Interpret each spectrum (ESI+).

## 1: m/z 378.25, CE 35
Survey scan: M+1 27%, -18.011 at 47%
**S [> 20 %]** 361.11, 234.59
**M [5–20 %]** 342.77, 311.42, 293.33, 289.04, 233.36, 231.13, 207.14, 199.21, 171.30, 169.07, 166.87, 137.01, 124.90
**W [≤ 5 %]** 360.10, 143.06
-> Tentative composition C18H36NO7+. The call may need more than this one scan. Observed at 60.8 min.

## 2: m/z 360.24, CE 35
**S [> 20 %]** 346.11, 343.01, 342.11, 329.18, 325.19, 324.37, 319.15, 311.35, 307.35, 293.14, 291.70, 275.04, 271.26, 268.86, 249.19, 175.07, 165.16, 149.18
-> Tentative composition C18H34NO6+. The call may need more than this one scan. The spectrum may be mixed. Observed at 60.1 min.

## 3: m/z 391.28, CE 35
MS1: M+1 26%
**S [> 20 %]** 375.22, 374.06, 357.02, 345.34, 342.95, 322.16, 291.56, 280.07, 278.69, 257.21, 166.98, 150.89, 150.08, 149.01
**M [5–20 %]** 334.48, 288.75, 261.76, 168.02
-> Tentative composition C24H39O4+. The call may need more than this one scan. Observed at 67.4 min.

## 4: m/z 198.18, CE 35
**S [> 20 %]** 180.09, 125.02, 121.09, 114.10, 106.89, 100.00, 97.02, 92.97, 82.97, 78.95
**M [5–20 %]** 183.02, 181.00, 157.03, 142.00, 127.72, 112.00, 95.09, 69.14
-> Tentative composition C12H24NO+. The call may need more than this one scan. Observed at 64.8 min.

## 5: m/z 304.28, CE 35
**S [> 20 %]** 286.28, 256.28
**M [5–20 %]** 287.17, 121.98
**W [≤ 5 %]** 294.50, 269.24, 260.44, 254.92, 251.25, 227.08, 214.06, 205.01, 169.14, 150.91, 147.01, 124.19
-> Tentative composition C17H38NO3+. The call may need more than this one scan. Observed at 66.0 min.

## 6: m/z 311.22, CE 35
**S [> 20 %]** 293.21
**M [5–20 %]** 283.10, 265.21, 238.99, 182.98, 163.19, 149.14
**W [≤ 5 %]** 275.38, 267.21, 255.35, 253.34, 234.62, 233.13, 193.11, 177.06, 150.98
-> Tentative composition C18H31O4+. The call may need more than this one scan. Observed at 65.8 min.

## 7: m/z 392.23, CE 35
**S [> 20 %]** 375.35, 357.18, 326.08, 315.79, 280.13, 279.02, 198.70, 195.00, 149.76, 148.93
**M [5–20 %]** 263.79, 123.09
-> Tentative composition C18H34NO8+. The call may need more than this one scan. The spectrum may be mixed. Observed at 60.4 min.

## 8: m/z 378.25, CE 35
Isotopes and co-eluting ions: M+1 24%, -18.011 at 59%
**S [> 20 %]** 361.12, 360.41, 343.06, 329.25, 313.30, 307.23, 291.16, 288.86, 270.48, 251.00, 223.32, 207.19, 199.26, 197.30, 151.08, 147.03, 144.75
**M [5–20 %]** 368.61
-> Tentative composition C18H36NO7+. The call may need more than this one scan. Observed at 63.3 min.

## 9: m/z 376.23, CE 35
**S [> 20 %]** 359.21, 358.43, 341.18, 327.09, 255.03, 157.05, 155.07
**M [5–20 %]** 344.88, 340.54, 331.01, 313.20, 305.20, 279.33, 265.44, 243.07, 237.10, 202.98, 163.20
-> Tentative composition C18H34NO7+. The call may need more than this one scan. The spectrum may be mixed. Observed at 62.1 min.

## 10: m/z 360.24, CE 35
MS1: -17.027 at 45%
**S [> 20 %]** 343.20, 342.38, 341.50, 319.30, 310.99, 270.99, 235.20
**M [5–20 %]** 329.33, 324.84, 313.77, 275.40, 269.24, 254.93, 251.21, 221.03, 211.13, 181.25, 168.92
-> Tentative composition C18H34NO6+. The call may need more than this one scan. Observed at 62.4 min.

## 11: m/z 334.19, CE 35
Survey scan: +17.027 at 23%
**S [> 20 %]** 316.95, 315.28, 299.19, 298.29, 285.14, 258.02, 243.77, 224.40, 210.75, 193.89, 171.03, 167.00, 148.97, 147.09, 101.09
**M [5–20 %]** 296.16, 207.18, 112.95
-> Tentative composition C15H28NO7+. The call may need more than this one scan. Observed at 63.9 min.

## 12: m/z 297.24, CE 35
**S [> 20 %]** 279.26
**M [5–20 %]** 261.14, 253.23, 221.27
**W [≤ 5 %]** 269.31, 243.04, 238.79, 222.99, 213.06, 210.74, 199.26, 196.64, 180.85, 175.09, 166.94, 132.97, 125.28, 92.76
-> Tentative composition C18H33O3+. The call may need more than this one scan. The spectrum may be mixed. Observed at 63.9 min.

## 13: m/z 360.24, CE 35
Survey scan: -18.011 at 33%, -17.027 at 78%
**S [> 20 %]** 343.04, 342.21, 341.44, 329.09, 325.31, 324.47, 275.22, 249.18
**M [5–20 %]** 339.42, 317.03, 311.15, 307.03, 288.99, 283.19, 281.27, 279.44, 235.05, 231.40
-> Tentative composition C18H34NO6+. The call may need more than this one scan. Observed at 67.4 min.

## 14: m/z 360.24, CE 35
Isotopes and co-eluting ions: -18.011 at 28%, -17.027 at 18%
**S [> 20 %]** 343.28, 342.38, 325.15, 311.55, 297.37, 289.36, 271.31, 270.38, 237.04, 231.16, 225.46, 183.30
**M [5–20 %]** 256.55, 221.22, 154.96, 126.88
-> Tentative composition C18H34NO6+. The call may need more than this one scan. Observed at 61.1 min.

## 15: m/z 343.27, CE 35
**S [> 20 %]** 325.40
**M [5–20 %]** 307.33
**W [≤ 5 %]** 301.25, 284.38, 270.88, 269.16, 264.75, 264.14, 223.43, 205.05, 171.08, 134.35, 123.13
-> Tentative composition C20H39O2S+. The call may need more than this one scan. Observed at 63.6 min.

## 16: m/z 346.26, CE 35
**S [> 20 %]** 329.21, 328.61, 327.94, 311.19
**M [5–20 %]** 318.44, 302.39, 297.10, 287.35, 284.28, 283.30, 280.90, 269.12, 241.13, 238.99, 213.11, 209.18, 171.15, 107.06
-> Tentative composition C18H36NO5+. The call may need more than this one scan. Observed at 62.4 min.

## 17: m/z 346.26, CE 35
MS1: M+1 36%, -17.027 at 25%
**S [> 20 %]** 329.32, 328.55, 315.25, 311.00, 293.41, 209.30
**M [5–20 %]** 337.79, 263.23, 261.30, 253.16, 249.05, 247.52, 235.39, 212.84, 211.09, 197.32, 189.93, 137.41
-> Tentative composition C18H36NO5+. The call may need more than this one scan. Observed at 61.2 min.

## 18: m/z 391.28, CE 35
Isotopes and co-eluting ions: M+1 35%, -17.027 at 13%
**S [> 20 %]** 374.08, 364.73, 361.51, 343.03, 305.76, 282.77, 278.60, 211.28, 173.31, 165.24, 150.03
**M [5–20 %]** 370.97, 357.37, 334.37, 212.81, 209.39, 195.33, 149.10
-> Tentative composition C24H39O4+. The call may need more than this one scan. Observed at 63.7 min.

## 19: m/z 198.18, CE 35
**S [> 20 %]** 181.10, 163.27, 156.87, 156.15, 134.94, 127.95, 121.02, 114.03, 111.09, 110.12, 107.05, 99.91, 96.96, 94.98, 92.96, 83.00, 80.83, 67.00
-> Tentative composition C12H24NO+. The call may need more than this one scan. Observed at 64.0 min.

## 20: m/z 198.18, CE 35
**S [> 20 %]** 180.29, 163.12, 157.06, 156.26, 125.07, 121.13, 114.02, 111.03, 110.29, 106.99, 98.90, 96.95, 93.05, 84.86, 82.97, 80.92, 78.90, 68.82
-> Tentative composition C12H24NO+. The call may need more than this one scan. Observed at 59.4 min.

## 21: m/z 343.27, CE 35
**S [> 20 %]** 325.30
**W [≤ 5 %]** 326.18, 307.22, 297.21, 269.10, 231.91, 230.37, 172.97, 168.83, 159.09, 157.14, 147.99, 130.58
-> Tentative composition C20H39O2S+. The call may need more than this one scan. Observed at 64.1 min.

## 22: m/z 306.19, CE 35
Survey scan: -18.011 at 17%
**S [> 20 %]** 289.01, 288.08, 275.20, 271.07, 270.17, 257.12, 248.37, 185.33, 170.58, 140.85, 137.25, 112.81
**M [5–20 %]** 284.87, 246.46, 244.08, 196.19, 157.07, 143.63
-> Tentative composition C14H28NO6+. The call may need more than this one scan. Observed at 60.1 min.

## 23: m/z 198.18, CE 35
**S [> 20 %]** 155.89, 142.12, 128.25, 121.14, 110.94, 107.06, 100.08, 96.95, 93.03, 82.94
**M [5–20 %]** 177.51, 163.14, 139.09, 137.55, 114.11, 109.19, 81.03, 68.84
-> Tentative composition C12H24NO+. The call may need more than this one scan. Observed at 66.0 min.

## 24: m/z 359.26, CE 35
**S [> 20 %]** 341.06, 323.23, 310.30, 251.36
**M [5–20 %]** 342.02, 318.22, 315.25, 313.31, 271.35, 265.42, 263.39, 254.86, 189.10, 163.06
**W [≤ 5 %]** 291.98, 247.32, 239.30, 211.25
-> Tentative composition C23H35O3+. The call may need more than this one scan. The spectrum may be mixed. Observed at 61.3 min.

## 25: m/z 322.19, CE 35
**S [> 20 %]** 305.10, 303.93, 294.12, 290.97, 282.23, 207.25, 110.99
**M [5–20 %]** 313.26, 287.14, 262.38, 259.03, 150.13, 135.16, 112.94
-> Tentative composition C14H28NO7+. The call may need more than this one scan. Observed at 65.4 min.

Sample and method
Instrument: LTQ-FT (Thermo Fisher Scientific)
Sample metadata: a blank or control run
Project: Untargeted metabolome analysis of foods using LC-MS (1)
